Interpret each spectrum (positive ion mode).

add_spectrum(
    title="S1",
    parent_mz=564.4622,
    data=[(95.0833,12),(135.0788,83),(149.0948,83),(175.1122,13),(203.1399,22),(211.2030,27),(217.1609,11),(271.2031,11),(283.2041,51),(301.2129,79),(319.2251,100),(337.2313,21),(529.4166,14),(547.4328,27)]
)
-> Tentative composition C34H62NO5+. Elutes at 967 s.

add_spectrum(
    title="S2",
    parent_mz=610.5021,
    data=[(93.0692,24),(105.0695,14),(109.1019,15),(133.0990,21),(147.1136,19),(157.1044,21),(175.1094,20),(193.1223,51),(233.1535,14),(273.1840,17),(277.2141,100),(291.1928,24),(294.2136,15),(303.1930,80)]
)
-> Small ions: 105.0695 C8H9+, 93.0692 C7H9+. Formula: undetermined. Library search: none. Elutes at 968 s.

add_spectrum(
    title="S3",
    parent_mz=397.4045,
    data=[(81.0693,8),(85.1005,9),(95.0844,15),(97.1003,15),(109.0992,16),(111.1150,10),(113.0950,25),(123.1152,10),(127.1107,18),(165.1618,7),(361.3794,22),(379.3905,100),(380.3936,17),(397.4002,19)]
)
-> Composition C26H53O2+; not identified further. This scan alone may not settle the call. Elutes at 969 s.

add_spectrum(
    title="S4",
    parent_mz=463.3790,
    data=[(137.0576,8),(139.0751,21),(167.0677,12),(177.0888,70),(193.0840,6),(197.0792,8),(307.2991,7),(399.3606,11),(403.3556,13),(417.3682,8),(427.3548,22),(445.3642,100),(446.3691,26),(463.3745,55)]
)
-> Tentative composition C29H51O4+. Another ion of the same compound would help confirm this. Elutes at 970 s.

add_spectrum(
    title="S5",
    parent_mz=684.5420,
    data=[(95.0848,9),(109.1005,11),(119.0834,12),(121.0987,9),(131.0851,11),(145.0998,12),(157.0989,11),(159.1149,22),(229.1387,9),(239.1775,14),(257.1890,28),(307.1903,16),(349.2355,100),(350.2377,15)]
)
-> Tentative composition C39H74NO8+. Another ion of the same compound would help confirm this. Elutes at 971 s.
Annotated peaks: 349.2355 C21H33O4+ | 307.1903 C18H27O4+ | 257.1890 C18H25O+ | 145.0998 C11H13+ | 131.0851 C10H11+ | 109.1005 C8H13+ | 95.0848 C7H11+

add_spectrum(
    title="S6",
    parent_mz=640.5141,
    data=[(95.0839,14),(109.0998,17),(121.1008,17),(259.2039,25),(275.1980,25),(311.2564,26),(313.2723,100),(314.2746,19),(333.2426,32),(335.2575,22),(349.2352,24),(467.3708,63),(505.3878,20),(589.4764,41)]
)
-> Tentative composition C37H70NO7+. Another ion of the same compound would help confirm this. Elutes at 972 s.
Annotated peaks: 467.3708 C28H51O5+ | 349.2352 C21H33O4+ | 335.2575 C21H35O3+ | 333.2426 C21H33O3+ | 313.2723 C19H37O3+ | 311.2564 C19H35O3+ | 259.2039 C18H27O+

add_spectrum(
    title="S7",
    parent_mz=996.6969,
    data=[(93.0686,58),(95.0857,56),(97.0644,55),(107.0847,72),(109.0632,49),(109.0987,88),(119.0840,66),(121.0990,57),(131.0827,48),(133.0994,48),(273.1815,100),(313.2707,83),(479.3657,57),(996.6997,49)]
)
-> Small ions: 107.0847 C8H11+, 97.0644 C6H9O+, 95.0857 C7H11+. Formula: undetermined. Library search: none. Elutes at 973 s.

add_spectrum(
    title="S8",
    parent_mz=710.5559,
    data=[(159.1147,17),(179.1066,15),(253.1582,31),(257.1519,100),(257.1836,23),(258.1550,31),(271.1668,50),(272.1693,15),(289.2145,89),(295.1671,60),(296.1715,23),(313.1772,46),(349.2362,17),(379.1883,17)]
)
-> Formula: undetermined. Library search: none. Elutes at 974 s.

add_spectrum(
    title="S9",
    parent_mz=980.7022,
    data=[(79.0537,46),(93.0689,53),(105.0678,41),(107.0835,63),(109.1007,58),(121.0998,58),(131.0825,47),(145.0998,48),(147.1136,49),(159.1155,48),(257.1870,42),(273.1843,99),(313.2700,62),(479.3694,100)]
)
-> Small ions: 109.1007 C8H13+, 93.0689 C7H9+, 79.0537 C6H7+. Formula: undetermined. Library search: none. Elutes at 975 s.

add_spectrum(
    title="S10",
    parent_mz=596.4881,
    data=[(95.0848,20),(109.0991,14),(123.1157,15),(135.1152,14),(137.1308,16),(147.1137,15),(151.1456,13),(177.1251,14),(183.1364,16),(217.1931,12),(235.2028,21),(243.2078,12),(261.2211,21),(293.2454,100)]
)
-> Tentative composition C35H66NO6+. Elutes at 978 s.

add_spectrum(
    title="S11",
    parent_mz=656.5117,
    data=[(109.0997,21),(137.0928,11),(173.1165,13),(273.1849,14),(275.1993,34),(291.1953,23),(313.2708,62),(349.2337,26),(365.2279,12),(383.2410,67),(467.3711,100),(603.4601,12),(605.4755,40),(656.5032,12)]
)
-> Tentative composition C37H70NO8+. This scan alone may not settle the call. Elutes at 980 s.
Annotated peaks: 656.5032 C37H70NO8+ (precursor) | 603.4601 C37H63O6+ loss of 2 H2O + NH3 | 467.3711 C28H51O5+ | 383.2410 C21H35O6+ | 291.1953 C18H27O3+ | 275.1993 C18H27O2+ | 273.1849 C18H25O2+ | 173.1165 C9H17O3+

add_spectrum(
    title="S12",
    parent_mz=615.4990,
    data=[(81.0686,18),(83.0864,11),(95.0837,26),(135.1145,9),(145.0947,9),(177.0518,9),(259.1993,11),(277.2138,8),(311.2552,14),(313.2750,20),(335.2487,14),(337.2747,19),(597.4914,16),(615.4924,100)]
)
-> Formula: undetermined. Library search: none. Elutes at 980 s.

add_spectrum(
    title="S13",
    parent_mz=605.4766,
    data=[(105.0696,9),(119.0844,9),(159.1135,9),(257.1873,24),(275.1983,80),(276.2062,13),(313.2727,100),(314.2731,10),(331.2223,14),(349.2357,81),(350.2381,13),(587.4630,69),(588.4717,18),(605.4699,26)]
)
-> Tentative composition C37H65O6+. Elutes at 981 s.
Annotated peaks: 605.4699 C37H65O6+ (precursor) | 588.4717 C37H64O5+• | 587.4630 C37H63O5+ loss of H2O | 349.2357 C21H33O4+ | 313.2727 C19H37O3+ | 119.0844 C9H11+ | 105.0696 C8H9+

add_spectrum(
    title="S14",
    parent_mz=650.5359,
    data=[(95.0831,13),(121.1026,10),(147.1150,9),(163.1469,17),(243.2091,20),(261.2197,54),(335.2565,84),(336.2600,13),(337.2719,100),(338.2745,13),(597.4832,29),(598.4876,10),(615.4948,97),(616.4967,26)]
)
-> Tentative composition C39H72NO6+. Elutes at 982 s.
Annotated peaks: 615.4948 C39H67O5+ loss of H2O + NH3 | 337.2719 C21H37O3+ | 335.2565 C21H35O3+ | 261.2197 C18H29O+ | 243.2091 C18H27+ | 163.1469 C12H19+

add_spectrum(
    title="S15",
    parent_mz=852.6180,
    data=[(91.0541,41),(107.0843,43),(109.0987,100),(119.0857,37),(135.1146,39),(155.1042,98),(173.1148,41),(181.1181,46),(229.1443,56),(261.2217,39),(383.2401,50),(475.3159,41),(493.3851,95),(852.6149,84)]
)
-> Small ions: 119.0857 C9H11+, 91.0541 C7H7+. Formula: undetermined. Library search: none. Elutes at 983 s.

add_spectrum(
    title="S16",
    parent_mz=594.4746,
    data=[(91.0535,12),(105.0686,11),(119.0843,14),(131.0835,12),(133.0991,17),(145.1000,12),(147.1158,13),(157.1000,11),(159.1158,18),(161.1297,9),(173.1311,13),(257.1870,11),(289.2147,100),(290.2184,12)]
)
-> Small ions: 159.1158 C12H15+, 157.1000 C12H13+, 147.1158 C11H15+, 91.0535 C7H7+. Formula: undetermined. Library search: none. Elutes at 984 s.

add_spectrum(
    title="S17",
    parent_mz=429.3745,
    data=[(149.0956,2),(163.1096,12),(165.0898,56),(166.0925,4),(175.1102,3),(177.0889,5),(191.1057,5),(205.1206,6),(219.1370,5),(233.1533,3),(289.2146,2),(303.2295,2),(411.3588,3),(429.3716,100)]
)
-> Composition C29H49O2+; not identified further. Likely class: Prenol lipids. This scan alone may not settle the call. Elutes at 987 s.
Annotated peaks: 429.3716 C29H49O2+ (precursor) | 289.2146 C19H29O2+ | 233.1533 C15H21O2+ | 219.1370 C14H19O2+ | 191.1057 C12H15O2+ | 165.0898 C10H13O2+
Ranked candidates for C29H48O2 [M+H]+: 24% Cc1c(C)c2c(c(C)c1O)C=CC(C)(CCCC(C)CCCC(C)CCCC(C)C)O2 | 4% C=C(C)C(CCC(C)CCCC(C)C)CCC1(C)CCc2c(C)c(O)c(C)c(C)c2O1 | 72% other

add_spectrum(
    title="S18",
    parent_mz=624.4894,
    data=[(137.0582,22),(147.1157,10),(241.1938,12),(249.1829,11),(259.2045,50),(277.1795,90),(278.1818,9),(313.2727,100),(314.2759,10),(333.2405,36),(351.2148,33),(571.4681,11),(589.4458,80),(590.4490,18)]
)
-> Small ions: 147.1157 C11H15+. Formula: undetermined. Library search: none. Elutes at 988 s.

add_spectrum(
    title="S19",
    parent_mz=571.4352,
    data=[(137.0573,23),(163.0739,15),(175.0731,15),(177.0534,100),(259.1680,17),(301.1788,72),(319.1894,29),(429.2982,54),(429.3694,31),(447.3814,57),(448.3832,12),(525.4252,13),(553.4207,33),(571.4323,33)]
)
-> Tentative composition C34H60NaO5+. Another ion of the same compound would help confirm this. Elutes at 991 s.
Annotated peaks: 571.4323 C34H60NaO5+ (precursor) | 553.4207 C34H58NaO4+ loss of H2O | 525.4252 C33H58NaO3+ loss of CH2O2 | 429.3694 C27H50NaO2+ | 429.2982 C25H42NaO4+ | 319.1894 C19H27O4+ | 301.1788 C19H25O3+ | 259.1680 C17H23O2+ | 177.0534 C10H9O3+ | 175.0731 C9H12NaO2+ | 137.0573 C6H10NaO2+

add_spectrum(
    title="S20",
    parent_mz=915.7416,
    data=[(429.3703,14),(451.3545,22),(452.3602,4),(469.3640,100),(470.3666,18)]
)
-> Likely formula C29H50O3 ([2M+Na]+, ion C58H100NaO6+). Likely class: Prenol lipids. Another ion of the same compound would help confirm this. Elutes at 991 s.
Annotated peaks: 469.3640 C29H50NaO3+

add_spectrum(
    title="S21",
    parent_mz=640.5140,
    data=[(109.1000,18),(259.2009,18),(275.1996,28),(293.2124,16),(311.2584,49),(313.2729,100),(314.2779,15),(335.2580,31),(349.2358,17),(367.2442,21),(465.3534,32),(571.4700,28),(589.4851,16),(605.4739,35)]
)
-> Likely formula C37H66O7 ([M+NH4]+, ion C37H70NO7+). Elutes at 992 s.
Annotated peaks: 605.4739 C37H65O6+ loss of H2O + NH3 | 349.2358 C21H33O4+ | 335.2580 C21H35O3+ | 313.2729 C19H37O3+ | 311.2584 C19H35O3+ | 293.2124 C21H27N+• | 275.1996 C18H27O2+ | 109.1000 C8H13+

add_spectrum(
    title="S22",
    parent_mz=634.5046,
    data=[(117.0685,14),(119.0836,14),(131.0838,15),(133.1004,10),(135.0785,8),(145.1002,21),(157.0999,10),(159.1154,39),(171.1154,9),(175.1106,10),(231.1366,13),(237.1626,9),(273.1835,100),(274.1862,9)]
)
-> Small ions: 145.1002 C11H13+. Formula: undetermined. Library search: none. Elutes at 993 s.

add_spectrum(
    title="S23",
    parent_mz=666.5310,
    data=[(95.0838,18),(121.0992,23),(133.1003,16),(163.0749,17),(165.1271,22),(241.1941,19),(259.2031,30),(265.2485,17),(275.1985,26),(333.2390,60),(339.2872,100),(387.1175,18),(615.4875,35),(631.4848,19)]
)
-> Small ions: 165.1271 C11H17O+. Formula: undetermined. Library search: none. Elutes at 994 s.

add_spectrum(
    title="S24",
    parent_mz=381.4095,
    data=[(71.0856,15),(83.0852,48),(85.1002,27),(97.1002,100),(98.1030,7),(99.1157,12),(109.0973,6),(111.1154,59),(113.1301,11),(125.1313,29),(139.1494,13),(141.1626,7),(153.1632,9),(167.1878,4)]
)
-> Small ions: 153.1632 C11H21+, 97.1002 C7H13+, 83.0852 C6H11+, 71.0856 C5H11+. Formula: undetermined. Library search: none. Elutes at 996 s.

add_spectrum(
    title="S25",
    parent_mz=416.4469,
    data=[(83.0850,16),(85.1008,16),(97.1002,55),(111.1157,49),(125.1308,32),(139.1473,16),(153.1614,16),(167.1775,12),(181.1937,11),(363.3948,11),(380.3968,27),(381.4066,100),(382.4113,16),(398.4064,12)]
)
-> Small ions: 139.1473 C10H19+, 97.1002 C7H13+, 85.1008 C6H13+, 83.0850 C6H11+. Formula: undetermined. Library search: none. Elutes at 999 s.

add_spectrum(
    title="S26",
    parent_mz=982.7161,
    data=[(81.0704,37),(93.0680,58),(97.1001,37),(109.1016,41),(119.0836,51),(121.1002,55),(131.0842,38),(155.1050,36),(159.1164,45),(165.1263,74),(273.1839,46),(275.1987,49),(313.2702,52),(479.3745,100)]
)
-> Small ions: 159.1164 C12H15+, 109.1016 C8H13+, 81.0704 C6H9+. Formula: undetermined. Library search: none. Elutes at 999 s.

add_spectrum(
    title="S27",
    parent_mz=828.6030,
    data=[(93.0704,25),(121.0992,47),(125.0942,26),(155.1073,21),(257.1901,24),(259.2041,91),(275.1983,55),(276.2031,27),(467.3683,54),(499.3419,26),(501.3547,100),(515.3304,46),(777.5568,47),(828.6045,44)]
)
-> Small ions: 93.0704 C7H9+. Formula: undetermined. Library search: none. Elutes at 1000 s.

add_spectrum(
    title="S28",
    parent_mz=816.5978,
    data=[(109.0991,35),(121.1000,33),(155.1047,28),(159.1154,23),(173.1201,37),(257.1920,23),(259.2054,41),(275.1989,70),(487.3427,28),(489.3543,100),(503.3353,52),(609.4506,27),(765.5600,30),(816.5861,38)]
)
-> Tentative composition C48H82NO9+. Elutes at 1002 s.
Annotated peaks: 609.4506 C39H61O5+ | 503.3353 C30H47O6+ | 489.3543 C30H49O5+ | 487.3427 C30H47O5+ | 275.1989 C18H27O2+ | 259.2054 C18H27O+ | 173.1201 C12H15N+•

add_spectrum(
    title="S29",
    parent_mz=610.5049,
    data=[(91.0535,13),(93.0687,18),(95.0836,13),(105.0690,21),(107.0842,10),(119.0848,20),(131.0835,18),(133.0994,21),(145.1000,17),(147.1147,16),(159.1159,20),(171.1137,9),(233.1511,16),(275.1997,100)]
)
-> Tentative composition C36H68NO6+. Elutes at 1002 s.
Annotated peaks: 275.1997 C18H27O2+ | 159.1159 C12H15+ | 145.1000 C11H13+ | 119.0848 C9H11+ | 105.0690 C8H9+ | 93.0687 C7H9+ | 91.0535 C7H7+

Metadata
Species: Euphorbia segetalis
Acquired on: Maxis II q-TOF
Preparation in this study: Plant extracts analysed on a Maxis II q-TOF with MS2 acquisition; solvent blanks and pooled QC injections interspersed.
Data set: Various plant parts
Accession: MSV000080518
